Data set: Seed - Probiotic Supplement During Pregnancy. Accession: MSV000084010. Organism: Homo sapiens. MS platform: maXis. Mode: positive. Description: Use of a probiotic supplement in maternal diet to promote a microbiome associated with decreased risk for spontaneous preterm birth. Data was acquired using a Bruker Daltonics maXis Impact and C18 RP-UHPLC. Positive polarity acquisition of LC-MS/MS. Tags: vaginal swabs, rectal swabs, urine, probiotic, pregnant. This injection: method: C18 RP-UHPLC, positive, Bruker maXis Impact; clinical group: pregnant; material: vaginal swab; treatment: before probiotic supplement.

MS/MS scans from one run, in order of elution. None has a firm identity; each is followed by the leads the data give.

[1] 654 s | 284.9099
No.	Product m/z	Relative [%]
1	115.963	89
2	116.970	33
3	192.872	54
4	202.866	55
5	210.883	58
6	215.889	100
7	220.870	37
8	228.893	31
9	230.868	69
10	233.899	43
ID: Likely inorganic or metal-containing ion. Confidence 0.80.

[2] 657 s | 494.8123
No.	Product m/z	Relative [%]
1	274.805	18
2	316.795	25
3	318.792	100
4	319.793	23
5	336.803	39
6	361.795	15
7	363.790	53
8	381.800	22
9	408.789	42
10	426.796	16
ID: Likely inorganic or metal-containing ion. Confidence 0.80.

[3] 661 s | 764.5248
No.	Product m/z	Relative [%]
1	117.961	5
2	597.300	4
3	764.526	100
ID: Best ion formula, uncertain: C43H75NO8P+. This scan alone may not settle the call.

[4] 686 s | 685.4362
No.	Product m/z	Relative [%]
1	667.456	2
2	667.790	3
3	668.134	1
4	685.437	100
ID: Best ion formula, uncertain: C42H63NaO4P+. This ion alone may not settle the call.

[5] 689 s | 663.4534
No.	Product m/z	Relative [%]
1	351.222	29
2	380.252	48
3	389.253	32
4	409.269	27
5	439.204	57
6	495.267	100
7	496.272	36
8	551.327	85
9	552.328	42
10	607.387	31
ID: Tentatively Tris(2,4-di-tert-butylphenyl)phosphate, CC(C)(C)c1ccc(OP(=O)(Oc2ccc(C(C)(C)C)cc2C(C)(C)C)Oc2ccc(C(C)(C)C)cc2C(C)(C)C)c(C(C)(C)C)c1 (C42H63O4P, [M+H]+). Confidence 0.66.
Annotated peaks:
  607.387 C38H56O4P+
  551.327 C34H48O4P+
  495.267 C30H40O4P+
  439.204 C26H32O4P+
Possible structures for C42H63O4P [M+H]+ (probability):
  0.66 Tris(2,4-di-tert-butylphenyl)phosphate, CC(C)(C)c1ccc(OP(=O)(Oc2ccc(C(C)(C)C)cc2C(C)(C)C)Oc2ccc(C(C)(C)C)cc2C(C)(C)C)c(C(C)(C)C)c1
  0.34 not listed

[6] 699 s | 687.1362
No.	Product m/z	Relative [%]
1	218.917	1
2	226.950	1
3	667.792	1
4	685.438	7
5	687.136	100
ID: Likely inorganic or metal-containing ion. This scan alone may not settle the call. Confidence 0.78.

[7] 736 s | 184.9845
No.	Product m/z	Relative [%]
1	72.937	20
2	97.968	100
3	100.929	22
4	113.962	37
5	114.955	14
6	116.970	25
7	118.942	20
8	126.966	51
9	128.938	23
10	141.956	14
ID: Likely inorganic or metal-containing ion. Confidence 0.80.

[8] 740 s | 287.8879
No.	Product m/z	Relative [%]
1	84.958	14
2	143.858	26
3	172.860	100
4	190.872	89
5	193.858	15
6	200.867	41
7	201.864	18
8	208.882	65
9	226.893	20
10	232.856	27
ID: Likely inorganic or metal-containing ion. Confidence 0.80.

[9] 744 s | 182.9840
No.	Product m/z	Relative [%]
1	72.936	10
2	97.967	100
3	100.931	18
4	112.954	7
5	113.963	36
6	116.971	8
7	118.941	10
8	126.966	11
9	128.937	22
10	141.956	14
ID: Likely inorganic or metal-containing ion. Confidence 0.80.
